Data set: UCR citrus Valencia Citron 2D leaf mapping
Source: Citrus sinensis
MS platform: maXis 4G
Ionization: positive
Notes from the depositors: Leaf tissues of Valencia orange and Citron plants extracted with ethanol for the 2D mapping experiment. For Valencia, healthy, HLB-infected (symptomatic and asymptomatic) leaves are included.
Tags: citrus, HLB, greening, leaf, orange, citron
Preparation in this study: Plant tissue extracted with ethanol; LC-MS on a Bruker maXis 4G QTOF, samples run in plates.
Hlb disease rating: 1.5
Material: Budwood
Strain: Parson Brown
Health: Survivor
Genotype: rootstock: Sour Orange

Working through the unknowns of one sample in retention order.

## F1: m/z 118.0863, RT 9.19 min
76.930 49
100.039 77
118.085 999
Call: Composition C5H12NO2+; not identified further. A better scan would help confirm this.

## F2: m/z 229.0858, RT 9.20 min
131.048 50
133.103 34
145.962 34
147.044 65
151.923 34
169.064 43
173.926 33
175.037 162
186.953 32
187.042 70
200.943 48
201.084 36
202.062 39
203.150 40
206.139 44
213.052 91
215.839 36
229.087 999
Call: Composition C14H13O3+; not identified further.

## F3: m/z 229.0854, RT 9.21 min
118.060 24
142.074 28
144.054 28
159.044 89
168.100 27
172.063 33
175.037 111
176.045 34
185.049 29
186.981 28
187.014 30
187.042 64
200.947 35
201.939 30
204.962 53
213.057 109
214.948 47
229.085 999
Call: Best ion formula, uncertain: C14H13O3+.

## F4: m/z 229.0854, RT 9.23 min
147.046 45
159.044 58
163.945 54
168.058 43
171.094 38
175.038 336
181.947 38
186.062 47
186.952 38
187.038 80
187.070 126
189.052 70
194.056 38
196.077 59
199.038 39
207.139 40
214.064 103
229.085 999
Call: Composition C14H13O3+; not identified further.

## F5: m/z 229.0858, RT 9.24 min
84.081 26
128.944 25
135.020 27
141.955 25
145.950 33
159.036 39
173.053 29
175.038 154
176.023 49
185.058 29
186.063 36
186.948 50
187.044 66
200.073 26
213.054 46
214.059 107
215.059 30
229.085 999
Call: By mass alone: 84.081 C5H10N+. Commonly read as 84.081 (lysine or pipecolate immonium), though other structures fit.

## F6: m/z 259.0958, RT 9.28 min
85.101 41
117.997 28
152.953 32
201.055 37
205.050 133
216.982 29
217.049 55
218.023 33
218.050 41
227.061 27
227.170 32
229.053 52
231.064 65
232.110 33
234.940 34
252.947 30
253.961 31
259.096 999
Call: Best ion formula, uncertain: C15H15O4+.

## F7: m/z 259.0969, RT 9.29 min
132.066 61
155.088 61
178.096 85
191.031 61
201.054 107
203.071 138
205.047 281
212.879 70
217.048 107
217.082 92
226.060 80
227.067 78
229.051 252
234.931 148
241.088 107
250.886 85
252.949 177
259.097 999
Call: Composition C15H15O4+; not identified further.

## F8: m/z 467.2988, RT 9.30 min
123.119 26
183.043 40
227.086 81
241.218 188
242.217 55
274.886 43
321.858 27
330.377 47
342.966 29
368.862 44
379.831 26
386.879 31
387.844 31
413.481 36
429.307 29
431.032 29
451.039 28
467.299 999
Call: Best ion formula, uncertain: C24H44NaO7+. Another ion of the same compound would help confirm this.
